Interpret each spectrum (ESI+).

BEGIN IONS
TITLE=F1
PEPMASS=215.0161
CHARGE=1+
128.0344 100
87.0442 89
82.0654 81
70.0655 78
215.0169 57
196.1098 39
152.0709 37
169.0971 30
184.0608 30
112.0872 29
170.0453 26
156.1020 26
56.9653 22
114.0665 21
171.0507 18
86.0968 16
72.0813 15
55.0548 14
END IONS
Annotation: Fragments with one fitting formula: 87.0442 C4H7O2+. RT = 21 s

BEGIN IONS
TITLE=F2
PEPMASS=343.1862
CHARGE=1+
343.1889 100 C16H27N2O6+ (precursor)
70.0654 23 C4H8N+
181.0508 10 C9H9O4+ loss of C7H18N2O2
200.1046 8
243.1346 8 C11H19N2O4+ loss of C5H8O2
112.0873 7
116.0710 7 C5H10NO2+
123.0446 4 C7H7O2+
84.0811 4 C5H10N+
125.0715 4 C6H9N2O+
72.0813 3 C4H10N+
86.0969 3 C5H12N+
101.0603 3 C5H9O2+
85.0287 3 C4H5O2+
97.0289 3 C5H5O2+
87.0443 3 C4H7O2+
99.0445 2 C5H7O2+
173.0121 2
END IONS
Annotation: Ion C16H27N2O6+, likely [M+H]+ of C16H26N2O6; structure open. A better scan would help confirm this. RT = 30 s

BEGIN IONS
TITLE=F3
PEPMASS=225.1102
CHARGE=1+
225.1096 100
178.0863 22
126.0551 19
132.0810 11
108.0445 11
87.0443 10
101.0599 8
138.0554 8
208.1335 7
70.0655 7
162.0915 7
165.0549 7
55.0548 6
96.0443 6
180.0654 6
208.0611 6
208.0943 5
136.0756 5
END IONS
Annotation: Fragments with one fitting formula: 132.0810 C9H10N+, 101.0599 C5H9O2+, 87.0443 C4H7O2+, 70.0655 C4H8N+, 55.0548 C4H7+. Often a marker: 70.0655 (proline immonium); isomers are possible. RT = 29 s

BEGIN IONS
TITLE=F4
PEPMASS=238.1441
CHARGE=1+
238.1445 100 C13H20NO3+ (precursor)
138.0915 30 C8H12NO+ loss of C5H8O2
192.1023 24 C11H14NO2+ loss of C2H6O
101.0599 14 C5H9O2+ loss of C8H11NO
220.0965 13
120.0810 12 C8H10N+ loss of C5H10O3
87.0443 10 C4H7O2+ loss of C9H13NO
55.0548 9 C4H7+ loss of C9H13NO3
152.0710 8 C8H10NO2+ loss of C5H10O
70.0655 6 C4H8N+ loss of C9H12O3
83.0494 6 C5H7O+ loss of C8H13NO2
192.0645 5
138.0552 4 C7H8NO2+ loss of C6H12O
164.0707 4 C9H10NO2+ loss of C4H10O
174.0916 4 C11H12NO+ loss of C2H8O2
124.0397 3 C6H6NO2+ loss of C7H14O
178.0862 3 C10H12NO2+ loss of C3H8O
136.0760 3 C8H10NO+ loss of C5H10O2
END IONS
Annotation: Ion C13H20NO3+, likely [M+H]+ of C13H19NO3; structure open. RT = 29 s.
Structure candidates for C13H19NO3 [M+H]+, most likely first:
  7-Angelylretronecine, CC=C(C)C(=O)OC1CCN2CC=C(CO)C12 0.28
  CC=C(C)C(=O)OCC1=CCC2CCC(O)N12 0.06
  CC=C(C)C(=O)OCC1=CCN2CC(O)CC12 0.04
  other 0.62

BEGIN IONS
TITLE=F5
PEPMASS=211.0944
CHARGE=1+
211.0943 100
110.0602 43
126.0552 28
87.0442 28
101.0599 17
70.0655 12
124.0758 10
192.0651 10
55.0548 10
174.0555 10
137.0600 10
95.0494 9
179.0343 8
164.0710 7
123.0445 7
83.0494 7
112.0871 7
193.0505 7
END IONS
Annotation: Tentative formulas, best first: C7H11N6O2+ (score 0.40, explains 54%). Fragments with one fitting formula: 112.0871 C5H10N3+, 101.0599 C5H9O2+, 87.0442 C4H7O2+, 83.0494 C5H7O+, 70.0655 C4H8N+, 55.0548 C4H7+. Often a marker: 70.0655 (proline immonium); isomers are possible. RT = 31 s

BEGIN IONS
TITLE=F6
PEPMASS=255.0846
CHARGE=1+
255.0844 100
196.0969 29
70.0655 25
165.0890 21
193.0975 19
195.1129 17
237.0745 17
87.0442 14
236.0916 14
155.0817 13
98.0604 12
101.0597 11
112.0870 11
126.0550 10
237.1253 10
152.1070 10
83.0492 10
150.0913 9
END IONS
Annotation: Losses from the precursor: H2O to 237.0745. Fragments with one fitting formula: 126.0550 C6H8NO2+, 112.0870 C5H10N3+, 101.0597 C5H9O2+, 98.0604 C5H8NO+, 87.0442 C4H7O2+, 83.0492 C5H7O+, 70.0655 C4H8N+. Often a marker: 70.0655 (proline immonium); isomers are possible. RT = 30 s

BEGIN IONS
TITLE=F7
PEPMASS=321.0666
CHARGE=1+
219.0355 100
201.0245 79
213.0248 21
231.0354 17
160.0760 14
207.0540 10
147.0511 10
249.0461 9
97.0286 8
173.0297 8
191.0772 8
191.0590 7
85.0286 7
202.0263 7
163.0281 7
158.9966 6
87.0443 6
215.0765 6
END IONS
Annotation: Reads as metal adduct ion. RT = 22 s

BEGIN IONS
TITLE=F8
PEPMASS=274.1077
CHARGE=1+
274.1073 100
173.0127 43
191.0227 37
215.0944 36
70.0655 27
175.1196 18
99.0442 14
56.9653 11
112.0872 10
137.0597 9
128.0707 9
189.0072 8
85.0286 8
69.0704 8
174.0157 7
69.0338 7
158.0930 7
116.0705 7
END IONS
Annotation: Ion formula probably C15H16NO4+. A better scan would help confirm this. RT = 26 s

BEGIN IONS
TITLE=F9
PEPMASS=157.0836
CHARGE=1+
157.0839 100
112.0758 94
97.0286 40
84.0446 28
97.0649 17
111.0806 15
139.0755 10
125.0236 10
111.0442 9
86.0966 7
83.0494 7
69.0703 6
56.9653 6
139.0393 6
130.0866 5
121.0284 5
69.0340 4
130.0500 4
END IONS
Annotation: Ion formula probably C6H14NaO3+. A better scan would help confirm this. Some main peaks are unassigned, so the spectrum may be mixed. RT = 31 s

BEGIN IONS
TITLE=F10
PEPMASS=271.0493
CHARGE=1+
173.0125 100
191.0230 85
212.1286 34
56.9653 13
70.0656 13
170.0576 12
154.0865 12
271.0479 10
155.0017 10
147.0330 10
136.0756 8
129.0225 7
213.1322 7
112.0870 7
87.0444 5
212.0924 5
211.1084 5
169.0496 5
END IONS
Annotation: Fragments with one fitting formula: 154.0865 C8H12NO2+, 112.0870 C5H10N3+, 87.0444 C4H7O2+, 70.0656 C4H8N+. RT = 27 s

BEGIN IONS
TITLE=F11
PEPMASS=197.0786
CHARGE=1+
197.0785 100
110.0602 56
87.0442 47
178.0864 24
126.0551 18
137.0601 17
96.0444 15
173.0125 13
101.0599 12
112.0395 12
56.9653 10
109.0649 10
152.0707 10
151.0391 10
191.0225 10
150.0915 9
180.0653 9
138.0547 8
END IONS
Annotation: Ion formula C8H14NaO4+; adduct and structure open. This ion alone may not settle the call. RT = 27 s

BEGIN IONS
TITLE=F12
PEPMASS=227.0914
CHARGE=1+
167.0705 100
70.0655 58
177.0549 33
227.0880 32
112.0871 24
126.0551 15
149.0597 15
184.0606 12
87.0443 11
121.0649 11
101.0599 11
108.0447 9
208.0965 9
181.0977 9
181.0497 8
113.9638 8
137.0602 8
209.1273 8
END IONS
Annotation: Losses from the precursor: C2H4O2 to 167.0705. Fragments with one fitting formula: 121.0649 C8H9O+, 112.0871 C5H10N3+, 108.0447 C6H6NO+, 101.0599 C5H9O2+, 87.0443 C4H7O2+, 70.0655 C4H8N+. Often a marker: 70.0655 (proline immonium); isomers are possible. RT = 27 s

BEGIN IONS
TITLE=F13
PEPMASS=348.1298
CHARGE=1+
216.0885 100 C10H10N5O+ loss of C5H8O4
348.1307 45 C15H18N5O5+ (precursor)
303.1088 23 C14H15N4O4+ loss of CH3NO
86.0967 9 C5H12N+
187.1443 9
203.0924 8
176.0823 7 C9H10N3O+ loss of C6H8N2O4
188.0822 6 C10H10N3O+ loss of C5H8N2O4
214.0613 6 C11H8N3O2+ loss of C4H10N2O3
217.0923 5
259.0846 5
173.0117 4
130.0858 4
173.1283 3
173.0690 3
277.0917 3
104.1071 3
123.0439 3
END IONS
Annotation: Likely Kinetin Riboside, OCC1OC(n2cnc3c(NCc4ccco4)ncnc32)C(O)C1O or a close isomer (C15H17N5O5, [M+H]+). RT = 26 s.
Structure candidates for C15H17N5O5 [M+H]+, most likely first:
  Kinetin Riboside, OCC1OC(n2cnc3c(NCc4ccco4)ncnc32)C(O)C1O 0.29
  other 0.71

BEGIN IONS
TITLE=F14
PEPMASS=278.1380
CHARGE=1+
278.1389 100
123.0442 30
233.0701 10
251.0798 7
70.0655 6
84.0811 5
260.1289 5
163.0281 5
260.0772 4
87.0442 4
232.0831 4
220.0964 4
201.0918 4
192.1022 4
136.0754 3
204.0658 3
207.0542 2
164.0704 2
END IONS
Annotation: Losses from the precursor: H2O to 260.1289. Fragments with one fitting formula: 123.0442 C7H7O2+, 87.0442 C4H7O2+, 84.0811 C5H10N+, 70.0655 C4H8N+. Often a marker: 84.0811 (lysine or pipecolate immonium), 70.0655 (proline immonium); isomers are possible. RT = 29 s

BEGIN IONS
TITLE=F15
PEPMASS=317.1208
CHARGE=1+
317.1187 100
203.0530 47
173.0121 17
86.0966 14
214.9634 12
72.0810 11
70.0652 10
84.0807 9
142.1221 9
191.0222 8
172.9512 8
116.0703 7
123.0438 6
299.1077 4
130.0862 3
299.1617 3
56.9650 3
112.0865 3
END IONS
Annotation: Fragments with one fitting formula: 116.0703 C5H10NO2+, 112.0865 C5H10N3+, 86.0966 C5H12N+, 84.0807 C5H10N+, 72.0810 C4H10N+, 70.0652 C4H8N+. Often a marker: 86.0966 (leucine or isoleucine immonium), 84.0807 (lysine or pipecolate immonium), 70.0652 (proline immonium); isomers are possible. RT = 25 s

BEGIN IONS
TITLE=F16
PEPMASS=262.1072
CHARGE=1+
262.1072 100 C14H16NO4+ (precursor)
86.0967 41
230.0819 14 C13H12NO3+ loss of CH4O
216.1234 12
148.0606 10 C5H10NO4+ loss of C9H6
104.1072 9
97.0651 6 C6H9O+ loss of C8H7NO3
188.0710 6 C11H10NO2+ loss of C3H6O2
141.0912 6 C8H13O2+ loss of C6H3NO2
215.0575 6 C12H9NO3+•
244.0964 5 C14H14NO3+ loss of H2O
84.0811 5 C5H10N+ loss of C9H6O4
185.0815 5 C9H13O4+ loss of C5H3N
128.1071 4
144.1018 4
173.0119 4
85.0285 4 C4H5O2+ loss of C10H11NO2
216.0326 4
END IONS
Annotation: Ion formula C14H16NO4+; adduct and structure open. RT = 26 s

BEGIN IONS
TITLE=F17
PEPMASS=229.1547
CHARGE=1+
229.1550 100 C11H21N2O3+ (precursor)
142.0865 19 C7H12NO2+ loss of C4H9NO
70.0655 10 C4H8N+ loss of C7H13NO3
60.0813 4 C3H10N+ loss of C8H11NO3
183.1129 3 C9H15N2O2+ loss of C2H6O
124.0759 3 C7H10NO+ loss of C4H11NO2
72.0811 2 C4H10N+ loss of C7H11NO3
84.0446 2 C4H6NO+ loss of C7H15NO2
217.0562 2
58.0657 2 C3H8N+ loss of C8H13NO3
170.0813 2 C8H12NO3+ loss of C3H9N
114.0550 2 C5H8NO2+ loss of C6H13NO
87.0442 1 C4H7O2+ loss of C7H14N2O
147.0505 1
118.0864 1 C5H12NO2+ loss of C6H9NO
103.0242 1
83.0606 1 C4H7N2+ loss of C7H14O3
199.0455 1
END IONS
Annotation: [M]+ of C11H21N2O3; best candidate, uncertain: Tmap, CC(C(=O)N1CCCC1C(=O)[O-])[N+](C)(C)C. Likely class: Carboxylic acids and derivatives. RT = 20 s.
Structure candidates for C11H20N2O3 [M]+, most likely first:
  Tmap, CC(C(=O)N1CCCC1C(=O)[O-])[N+](C)(C)C 0.66
  other 0.34

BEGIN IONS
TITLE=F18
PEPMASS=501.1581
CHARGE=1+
501.1585 100 C20H30NaO13+ (precursor)
317.0843 26 C11H18NaO9+ loss of C9H12O4
206.0557 9 C9H11NaO4+•
448.0510 3
392.1521 3
171.8673 2
81.0965 2
172.8953 2
167.1575 2
176.9356 2
END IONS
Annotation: Ion formula probably C20H30NaO13+. RT = 32 s.
Structure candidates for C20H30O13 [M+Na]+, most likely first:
  Kelampayoside A, COc1cc(OC2OC(COC3OCC(O)(CO)C3O)C(O)C(O)C2O)cc(OC)c1OC 0.28
  COc1cc(OC2OC(COC3OCC(O)C(O)C3O)C(O)C(O)C2O)cc(OC)c1OC 0.07
  COc1cc(OC2OC(CO)C(O)C(O)C2OC2OCC(O)C(O)C2O)cc(OC)c1OC 0.04
  other 0.61

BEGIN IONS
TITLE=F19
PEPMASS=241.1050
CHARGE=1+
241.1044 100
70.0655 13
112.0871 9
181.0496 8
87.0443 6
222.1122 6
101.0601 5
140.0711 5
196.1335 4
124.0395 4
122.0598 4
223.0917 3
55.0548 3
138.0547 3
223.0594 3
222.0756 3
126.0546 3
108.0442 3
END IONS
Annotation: Fragments with one fitting formula: 112.0871 C5H10N3+, 101.0601 C5H9O2+, 87.0443 C4H7O2+, 70.0655 C4H8N+, 55.0548 C4H7+. Often a marker: 70.0655 (proline immonium); isomers are possible. RT = 28 s

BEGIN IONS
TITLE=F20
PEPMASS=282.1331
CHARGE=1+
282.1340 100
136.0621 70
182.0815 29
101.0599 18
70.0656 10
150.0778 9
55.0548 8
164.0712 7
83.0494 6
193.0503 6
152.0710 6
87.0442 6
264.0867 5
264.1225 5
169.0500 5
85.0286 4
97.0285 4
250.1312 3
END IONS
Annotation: Ion formula probably C14H20NO5+. This ion alone may not settle the call. RT = 23 s

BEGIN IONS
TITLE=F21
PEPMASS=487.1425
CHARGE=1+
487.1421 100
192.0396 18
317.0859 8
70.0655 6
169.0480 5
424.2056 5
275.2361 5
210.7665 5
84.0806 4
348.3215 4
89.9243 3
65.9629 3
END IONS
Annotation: Fragments with one fitting formula: 84.0806 C5H10N+, 70.0655 C4H8N+. Often a marker: 84.0806 (lysine or pipecolate immonium), 70.0655 (proline immonium); isomers are possible. RT = 30 s

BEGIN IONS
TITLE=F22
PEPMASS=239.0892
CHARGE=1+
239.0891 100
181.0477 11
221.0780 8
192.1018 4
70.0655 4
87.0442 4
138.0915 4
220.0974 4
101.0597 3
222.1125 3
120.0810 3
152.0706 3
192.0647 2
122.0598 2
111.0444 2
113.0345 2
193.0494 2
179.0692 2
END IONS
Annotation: Losses from the precursor: H2O to 221.0780, C2H4O2 to 179.0692. Fragments with one fitting formula: 120.0810 C8H10N+, 111.0444 C6H7O2+, 101.0597 C5H9O2+, 87.0442 C4H7O2+, 70.0655 C4H8N+. Often a marker: 120.0810 (phenylalanine immonium), 70.0655 (proline immonium); isomers are possible. RT = 32 s

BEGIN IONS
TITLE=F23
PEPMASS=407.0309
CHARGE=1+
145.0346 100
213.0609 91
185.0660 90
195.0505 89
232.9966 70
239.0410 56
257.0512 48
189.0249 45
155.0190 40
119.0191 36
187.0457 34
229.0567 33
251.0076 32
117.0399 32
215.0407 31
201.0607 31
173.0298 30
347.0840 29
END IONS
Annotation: No confident match or formula. RT = 21 s

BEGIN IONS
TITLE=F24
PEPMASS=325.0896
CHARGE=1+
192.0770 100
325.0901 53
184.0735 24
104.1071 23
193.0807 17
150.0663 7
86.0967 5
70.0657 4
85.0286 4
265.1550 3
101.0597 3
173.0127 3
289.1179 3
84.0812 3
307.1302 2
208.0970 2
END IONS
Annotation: Ion formula probably C13H18NaO8+. A better scan would help confirm this. RT = 26 s

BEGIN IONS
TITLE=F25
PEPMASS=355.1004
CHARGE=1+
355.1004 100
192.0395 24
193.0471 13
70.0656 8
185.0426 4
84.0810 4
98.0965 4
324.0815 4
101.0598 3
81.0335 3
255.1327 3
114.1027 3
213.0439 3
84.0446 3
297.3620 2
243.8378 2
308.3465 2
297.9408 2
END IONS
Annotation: Losses from the precursor: C6H10O5 to 193.0471. Fragments with one fitting formula: 114.1027 C5H12N3+, 101.0598 C5H9O2+, 98.0965 C6H12N+, 84.0810 C5H10N+, 84.0446 C4H6NO+, 81.0335 C5H5O+, 70.0656 C4H8N+. Often a marker: 84.0810 (lysine or pipecolate immonium), 70.0656 (proline immonium); isomers are possible. RT = 32 s

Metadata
Organism: Homo sapiens
Acquired on: Q Exactive
Preparation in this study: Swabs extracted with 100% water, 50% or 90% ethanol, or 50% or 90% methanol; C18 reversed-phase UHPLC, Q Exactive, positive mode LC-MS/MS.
This injection: material: feces; swab type: S2; method: C18 RP-UHPLC Q Exactive positive; extract: 90% methanol
Study: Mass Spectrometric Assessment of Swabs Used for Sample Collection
Tags: Swab, metabolomics, GNPS, feces
